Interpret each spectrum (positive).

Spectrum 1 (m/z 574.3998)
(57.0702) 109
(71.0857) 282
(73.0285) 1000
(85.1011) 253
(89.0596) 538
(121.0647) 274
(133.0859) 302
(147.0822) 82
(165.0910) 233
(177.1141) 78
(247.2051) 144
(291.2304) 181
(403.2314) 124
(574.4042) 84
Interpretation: No annotation. Retention 5.5 min.

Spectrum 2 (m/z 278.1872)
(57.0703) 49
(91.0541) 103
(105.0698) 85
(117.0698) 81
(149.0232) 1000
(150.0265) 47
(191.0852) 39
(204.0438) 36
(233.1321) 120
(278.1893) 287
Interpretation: Not annotated. Retention 5.4 min.

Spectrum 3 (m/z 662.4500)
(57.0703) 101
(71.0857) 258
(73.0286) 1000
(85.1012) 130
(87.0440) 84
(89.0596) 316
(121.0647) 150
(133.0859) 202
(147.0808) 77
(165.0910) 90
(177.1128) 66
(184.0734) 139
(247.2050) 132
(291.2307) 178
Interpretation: Ion C34H64NO11+, likely [M+NH4]+ of C34H60O11; structure open. (p = 0.80). Retention 5.5 min.
Peak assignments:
- 57.0703 = C4H9+
- 71.0857 = C5H11+
- 73.0286 = C3H5O2+
- 85.1012 = C6H13+
- 87.0440 = C4H7O2+
- 89.0596 = C4H9O2+
- 121.0647 = C8H9O+
- 133.0859 = C6H13O3+
- 147.0808 = C10H11O+
- 165.0910 = C10H13O2+
- 177.1128 = C8H17O4+
- 184.0734 = C9H12O4+•
- 247.2050 = C17H27O+
- 291.2307 = C19H31O2+
Ranked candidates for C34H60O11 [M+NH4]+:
- CCCCCCCCCc1ccc(OCCOCCOCCOCCOCCOCCOCCOCCOCCOC=O)cc1 (in silico) (18%)
- CCCCCCCCCc1ccc(OCCOCCOCCOCCOCCOCCOCCOCCOCCC(=O)O)cc1 (4%)
- not listed (78%)

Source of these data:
Acquired on: Q Exactive
Preparation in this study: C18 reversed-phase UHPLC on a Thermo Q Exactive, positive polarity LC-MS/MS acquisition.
Run type: standard
Method: C18 RP-UHPLC, positive mode, Q Exactive
Title: ONR HumanStudy
